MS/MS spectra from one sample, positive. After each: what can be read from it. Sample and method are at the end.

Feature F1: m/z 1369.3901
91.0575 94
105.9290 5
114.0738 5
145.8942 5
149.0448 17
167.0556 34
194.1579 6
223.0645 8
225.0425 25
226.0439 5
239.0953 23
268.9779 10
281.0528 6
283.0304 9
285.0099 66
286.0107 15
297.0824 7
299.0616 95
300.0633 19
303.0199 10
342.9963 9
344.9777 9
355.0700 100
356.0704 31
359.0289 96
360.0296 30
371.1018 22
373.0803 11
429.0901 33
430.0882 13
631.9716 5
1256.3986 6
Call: Reads as siloxane background ion. RT 10.7 min.

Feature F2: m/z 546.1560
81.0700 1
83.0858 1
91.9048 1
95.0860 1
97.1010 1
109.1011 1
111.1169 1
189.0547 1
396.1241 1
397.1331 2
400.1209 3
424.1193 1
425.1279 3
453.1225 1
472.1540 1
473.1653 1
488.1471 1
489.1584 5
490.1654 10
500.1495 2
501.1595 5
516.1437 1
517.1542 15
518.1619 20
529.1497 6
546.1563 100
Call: Ranked ion formulas (unconfirmed): C33H24NO7+ 0.59. If C33H24NO7+: assigned ions: 518.1619 C32H24NO6+, 516.1437 C32H22NO6+, 500.1495 C32H22NO5+, 490.1654 C31H24NO5+, 488.1471 C31H22NO5+, 424.1193 C26H18NO5+, 396.1241 C25H18NO4+, 189.0547 C11H9O3+, 95.0860 C7H11+, 81.0700 C6H9+. Precursor loses CO to 518.1619, CH2O2 to 500.1495. RT 10.6 min.

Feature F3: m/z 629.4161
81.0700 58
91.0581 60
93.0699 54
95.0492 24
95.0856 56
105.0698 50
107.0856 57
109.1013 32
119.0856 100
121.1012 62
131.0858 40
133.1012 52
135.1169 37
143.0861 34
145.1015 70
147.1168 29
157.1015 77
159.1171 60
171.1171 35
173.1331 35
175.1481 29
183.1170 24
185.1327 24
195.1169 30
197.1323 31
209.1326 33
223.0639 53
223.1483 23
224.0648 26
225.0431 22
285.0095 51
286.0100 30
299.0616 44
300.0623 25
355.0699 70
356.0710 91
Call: Small ions: 173.1331 C13H17+, 171.1171 C13H15+, 159.1171 C12H15+, 157.1015 C12H13+, 147.1168 C11H15+, 145.1015 C11H13+, 143.0861 C11H11+, 135.1169 C10H15+, 133.1012 C10H13+, 131.0858 C10H11+, 121.1012 C9H13+, 119.0856 C9H11+, 109.1013 C8H13+, 107.0856 C8H11+, 105.0698 C8H9+, 95.0856 C7H11+, 93.0699 C7H9+, 81.0700 C6H9+. RT 10.6 min.

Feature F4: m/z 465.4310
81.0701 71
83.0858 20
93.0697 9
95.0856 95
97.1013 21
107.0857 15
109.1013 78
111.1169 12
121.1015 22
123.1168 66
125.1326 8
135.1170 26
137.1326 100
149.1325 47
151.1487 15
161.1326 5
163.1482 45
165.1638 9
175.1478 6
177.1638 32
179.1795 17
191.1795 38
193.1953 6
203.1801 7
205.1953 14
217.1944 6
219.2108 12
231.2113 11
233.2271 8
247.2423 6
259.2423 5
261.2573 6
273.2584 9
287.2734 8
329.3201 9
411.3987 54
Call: Ion C30H57O3+, likely [M+H]+ of C30H56O3; structure open. RT 10.7 min.
Assigned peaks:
  81.0701 C6H9+
  83.0858 C6H11+
  93.0697 C7H9+
  95.0856 C7H11+
  97.1013 C7H13+
  107.0857 C8H11+
  109.1013 C8H13+
  111.1169 C8H15+
  121.1015 C9H13+
  123.1168 C9H15+
  125.1326 C9H17+
  135.1170 C10H15+
  137.1326 C10H17+
  149.1325 C11H17+
  151.1487 C11H19+
  161.1326 C12H17+
  163.1482 C12H19+
  165.1638 C12H21+
  175.1478 C13H19+
  177.1638 C13H21+
  179.1795 C13H23+
  191.1795 C14H23+
  193.1953 C14H25+
  203.1801 C15H23+
  205.1953 C15H25+
  217.1944 C16H25+
  219.2108 C16H27+
  231.2113 C17H27+
  233.2271 C17H29+
  247.2423 C18H31+
  261.2573 C19H33+
  411.3987 C30H51+ (loss of 3 H2O)

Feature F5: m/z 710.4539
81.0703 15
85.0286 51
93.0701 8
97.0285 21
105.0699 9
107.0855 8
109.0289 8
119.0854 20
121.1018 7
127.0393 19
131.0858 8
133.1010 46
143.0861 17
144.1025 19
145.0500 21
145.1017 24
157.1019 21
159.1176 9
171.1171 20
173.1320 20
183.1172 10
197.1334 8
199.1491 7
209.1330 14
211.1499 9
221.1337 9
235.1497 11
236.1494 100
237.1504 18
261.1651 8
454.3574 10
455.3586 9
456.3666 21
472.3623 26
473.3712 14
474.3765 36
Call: Small ions: 173.1320 C13H17+, 171.1171 C13H15+, 159.1176 C12H15+, 157.1019 C12H13+, 145.1017 C11H13+, 144.1025 C7H14NO2+, 143.0861 C11H11+, 133.1010 C10H13+, 131.0858 C10H11+, 127.0393 C6H7O3+, 121.1018 C9H13+, 119.0854 C9H11+, 109.0289 C6H5O2+, 107.0855 C8H11+, 105.0699 C8H9+, 93.0701 C7H9+, 85.0286 C4H5O2+, 81.0703 C6H9+. RT 10.7 min.

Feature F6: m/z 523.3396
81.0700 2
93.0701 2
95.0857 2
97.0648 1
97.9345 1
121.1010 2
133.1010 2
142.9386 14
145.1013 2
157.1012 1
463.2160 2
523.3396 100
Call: The ion is C31H48NaO5+. Another ion of the same compound would help confirm this. RT 10.6 min.

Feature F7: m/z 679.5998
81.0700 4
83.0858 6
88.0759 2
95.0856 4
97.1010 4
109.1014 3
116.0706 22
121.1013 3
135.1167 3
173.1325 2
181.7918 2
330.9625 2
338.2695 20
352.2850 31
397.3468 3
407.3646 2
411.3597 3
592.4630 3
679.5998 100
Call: Ion C41H79N2O5+, likely [M+H]+ of C41H78N2O5; structure open. Class: Carboxylic acids and derivatives. A better scan would help confirm this. RT 10.7 min.
Possible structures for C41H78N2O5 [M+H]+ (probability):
  0.08 CCCCCCCCC=CCCCCCCCC(=O)OC(CCCCCCCCCCCCCCC)CC(=O)NC(CCCN)C(=O)O (in silico)
  0.08 CCCCCCCCC=CCCCCCCCC(=O)OC(CCCCCCCCC)CCCCCCCC(=O)NC(CCCN)C(=O)O
  0.84 something else
Assigned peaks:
  81.0700 C6H9+
  83.0858 C6H11+
  88.0759 C4H10NO+
  95.0856 C7H11+
  97.1010 C7H13+
  109.1014 C8H13+
  116.0706 C5H10NO2+
  121.1013 C9H13+
  135.1167 C10H15+
  173.1325 C13H17+
  338.2695 C20H36NO3+
  352.2850 C21H38NO3+
  407.3646 C25H47N2O2+
  411.3597 C24H47N2O3+
  679.5998 C41H79N2O5+ precursor

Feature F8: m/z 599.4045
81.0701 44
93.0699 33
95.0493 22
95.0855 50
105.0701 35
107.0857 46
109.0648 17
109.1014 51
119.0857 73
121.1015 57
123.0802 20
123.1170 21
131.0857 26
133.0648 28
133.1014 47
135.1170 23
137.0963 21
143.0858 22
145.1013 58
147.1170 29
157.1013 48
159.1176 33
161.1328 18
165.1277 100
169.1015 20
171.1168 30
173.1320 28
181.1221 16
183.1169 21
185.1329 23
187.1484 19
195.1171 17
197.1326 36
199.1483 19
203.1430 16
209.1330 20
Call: Ranked ion formulas (unconfirmed): C35H55N2O6+ 0.12. Small ions: 173.1320 C13H17+, 171.1168 C13H15+, 169.1015 C13H13+, 165.1277 C11H17O+, 161.1328 C12H17+, 159.1176 C12H15+, 157.1013 C12H13+, 147.1170 C11H15+, 145.1013 C11H13+, 143.0858 C11H11+, 137.0963 C9H13O+, 135.1170 C10H15+, 133.1014 C10H13+, 131.0857 C10H11+, 123.1170 C9H15+, 121.1015 C9H13+, 119.0857 C9H11+, 109.1014 C8H13+, 107.0857 C8H11+, 105.0701 C8H9+, 95.0855 C7H11+, 93.0699 C7H9+, 81.0701 C6H9+. RT 10.7 min.

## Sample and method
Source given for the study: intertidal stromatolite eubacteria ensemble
Acquired on: Q Exactive
Study design: Stromatolite samples from an intertidal pool were profiled by LC-MS/MS for natural products. Four subsamples (flags) were extracted, and one bulk extract was separated into C18 flash chromatography fractions.
Preparation in this study: Stromatolite extracts and Combiflash C18 fractions analysed by LC-MS/MS on a Q Exactive.
Run details: material: stromatolite; setting: intertidal pool; flag: 3
Study: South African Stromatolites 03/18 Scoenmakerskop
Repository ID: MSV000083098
